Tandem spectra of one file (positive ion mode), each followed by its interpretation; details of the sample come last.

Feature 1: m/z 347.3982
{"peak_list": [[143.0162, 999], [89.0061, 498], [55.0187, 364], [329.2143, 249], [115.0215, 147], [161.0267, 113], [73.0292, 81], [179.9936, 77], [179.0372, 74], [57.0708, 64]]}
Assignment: By mass alone: 73.0292 C3H5O2+. CE 25.

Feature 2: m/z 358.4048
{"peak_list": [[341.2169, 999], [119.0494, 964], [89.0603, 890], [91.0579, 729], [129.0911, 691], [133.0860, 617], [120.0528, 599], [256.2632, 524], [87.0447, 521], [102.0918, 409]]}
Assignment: By mass alone: 102.0918 C5H12NO+, 89.0603 C4H9O2+, 87.0447 C4H7O2+. Commonly read as 89.0603 (polyethylene glycol unit), though other structures fit. CE 25.

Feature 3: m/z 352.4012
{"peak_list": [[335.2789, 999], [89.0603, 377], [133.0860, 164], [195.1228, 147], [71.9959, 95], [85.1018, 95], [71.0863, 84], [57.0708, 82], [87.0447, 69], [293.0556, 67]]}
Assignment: By mass alone: 89.0603 C4H9O2+, 87.0447 C4H7O2+, 85.1018 C6H13+, 71.0863 C5H11+. Commonly read as 89.0603 (polyethylene glycol unit), though other structures fit. CE 25.

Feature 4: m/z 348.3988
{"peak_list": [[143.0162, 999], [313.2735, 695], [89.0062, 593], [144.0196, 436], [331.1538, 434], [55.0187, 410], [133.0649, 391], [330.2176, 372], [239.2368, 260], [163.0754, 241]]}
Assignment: Unassigned. CE 25.

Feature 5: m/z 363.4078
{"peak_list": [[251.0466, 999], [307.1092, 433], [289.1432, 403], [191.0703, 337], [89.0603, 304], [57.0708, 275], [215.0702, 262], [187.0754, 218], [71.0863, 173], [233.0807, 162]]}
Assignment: By mass alone: 89.0603 C4H9O2+, 71.0863 C5H11+. Commonly read as 89.0603 (polyethylene glycol unit), though other structures fit. CE 25.

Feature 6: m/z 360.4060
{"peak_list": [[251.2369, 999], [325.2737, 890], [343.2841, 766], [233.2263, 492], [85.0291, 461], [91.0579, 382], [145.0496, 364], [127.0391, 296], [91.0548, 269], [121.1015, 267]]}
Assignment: By mass alone: 91.0548 C7H7+, 85.0291 C4H5O2+. Commonly read as 91.0548 (benzyl or tropylium), though other structures fit. CE 25.

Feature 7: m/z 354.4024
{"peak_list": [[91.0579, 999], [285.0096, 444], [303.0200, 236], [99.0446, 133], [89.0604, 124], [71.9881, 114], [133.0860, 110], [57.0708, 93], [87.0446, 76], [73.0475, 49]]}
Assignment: By mass alone: 99.0446 C5H7O2+, 89.0604 C4H9O2+, 87.0446 C4H7O2+. CE 25.

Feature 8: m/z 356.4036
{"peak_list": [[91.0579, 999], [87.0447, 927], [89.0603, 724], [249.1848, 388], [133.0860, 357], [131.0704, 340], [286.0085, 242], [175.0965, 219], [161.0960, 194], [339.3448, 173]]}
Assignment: By mass alone: 89.0603 C4H9O2+, 87.0447 C4H7O2+. Commonly read as 89.0603 (polyethylene glycol unit), though other structures fit. CE 25.

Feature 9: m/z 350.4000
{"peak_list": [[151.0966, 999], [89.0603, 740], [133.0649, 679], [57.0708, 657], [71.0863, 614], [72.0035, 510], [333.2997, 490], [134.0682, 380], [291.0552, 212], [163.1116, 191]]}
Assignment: By mass alone: 89.0603 C4H9O2+, 71.0863 C5H11+. Commonly read as 89.0603 (polyethylene glycol unit), though other structures fit. CE 25.

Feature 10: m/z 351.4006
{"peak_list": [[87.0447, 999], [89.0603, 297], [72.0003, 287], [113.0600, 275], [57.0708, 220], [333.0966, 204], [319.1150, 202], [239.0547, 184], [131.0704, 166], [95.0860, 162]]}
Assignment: By mass alone: 113.0600 C6H9O2+, 95.0860 C7H11+, 89.0603 C4H9O2+, 87.0447 C4H7O2+. Commonly read as 89.0603 (polyethylene glycol unit), though other structures fit. CE 25.

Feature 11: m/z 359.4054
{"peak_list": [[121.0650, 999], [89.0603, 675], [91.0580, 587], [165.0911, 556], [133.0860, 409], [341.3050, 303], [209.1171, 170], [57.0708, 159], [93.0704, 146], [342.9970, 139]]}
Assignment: By mass alone: 93.0704 C7H9+, 89.0603 C4H9O2+. Commonly read as 89.0603 (polyethylene glycol unit), though other structures fit. CE 25.

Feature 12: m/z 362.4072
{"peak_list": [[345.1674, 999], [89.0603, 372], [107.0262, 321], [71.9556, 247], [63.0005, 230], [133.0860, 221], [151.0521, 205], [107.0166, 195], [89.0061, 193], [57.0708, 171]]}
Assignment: By mass alone: 89.0603 C4H9O2+. Commonly read as 89.0603 (polyethylene glycol unit), though other structures fit. CE 25.

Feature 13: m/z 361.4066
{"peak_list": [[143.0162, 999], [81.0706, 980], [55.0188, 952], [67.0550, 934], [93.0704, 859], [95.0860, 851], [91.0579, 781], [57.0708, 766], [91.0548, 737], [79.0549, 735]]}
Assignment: By mass alone: 95.0860 C7H11+, 93.0704 C7H9+, 91.0548 C7H7+, 81.0706 C6H9+, 79.0549 C6H7+, 67.0550 C5H7+. Commonly read as 91.0548 (benzyl or tropylium), though other structures fit. CE 25.

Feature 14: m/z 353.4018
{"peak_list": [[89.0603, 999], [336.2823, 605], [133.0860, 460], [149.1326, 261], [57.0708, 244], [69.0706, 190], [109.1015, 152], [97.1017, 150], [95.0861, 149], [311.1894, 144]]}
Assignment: By mass alone: 109.1015 C8H13+, 97.1017 C7H13+, 95.0861 C7H11+, 89.0603 C4H9O2+, 69.0706 C5H9+. Commonly read as 89.0603 (polyethylene glycol unit), though other structures fit. CE 25.

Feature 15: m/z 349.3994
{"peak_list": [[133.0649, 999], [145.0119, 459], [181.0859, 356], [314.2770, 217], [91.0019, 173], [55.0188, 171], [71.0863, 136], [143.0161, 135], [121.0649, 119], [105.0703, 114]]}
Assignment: By mass alone: 105.0703 C8H9+, 71.0863 C5H11+. CE 25.

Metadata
Organism: Mus musculus
Instrument: Thermo Q Exactive Plus Orbitrap
Sample: treatment: 500 nm polystyrene microplastic; material: liver; time: 12 weeks; dose: 100 mg/kg body weight weekly; sample source: Liver; condition: 500 nm
Study: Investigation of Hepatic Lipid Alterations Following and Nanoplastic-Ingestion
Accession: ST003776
